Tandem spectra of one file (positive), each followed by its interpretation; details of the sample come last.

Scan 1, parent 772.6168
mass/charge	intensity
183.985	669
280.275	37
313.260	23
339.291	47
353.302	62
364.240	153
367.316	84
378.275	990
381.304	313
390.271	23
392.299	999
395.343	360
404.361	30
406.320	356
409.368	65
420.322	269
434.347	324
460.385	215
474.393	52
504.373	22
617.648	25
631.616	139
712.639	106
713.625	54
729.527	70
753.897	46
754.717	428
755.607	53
Best ion formula, uncertain: C44H87NO7P+. Retention 3848 s.

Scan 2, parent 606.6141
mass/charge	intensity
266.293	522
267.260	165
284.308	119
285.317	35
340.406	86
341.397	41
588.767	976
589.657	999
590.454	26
Ion formula C40H80NO2+; adduct and structure open. This scan alone may not settle the call. Much of the strong signal is not assigned to this ion. Retention 3854 s.

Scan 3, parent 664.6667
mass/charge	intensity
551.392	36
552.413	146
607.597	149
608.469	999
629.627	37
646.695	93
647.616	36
Reads as inorganic or metal-containing ion. This scan alone may not settle the call. Retention 3856 s.

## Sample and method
Source: Homo sapiens
Acquired on: LTQ Orbitrap Velos
Method: lipidomics, positive mode
Treatment: MERS-CoV expressing RFP infection
Material: Calu-3 2B4 cells
Time: 3 hours
Title: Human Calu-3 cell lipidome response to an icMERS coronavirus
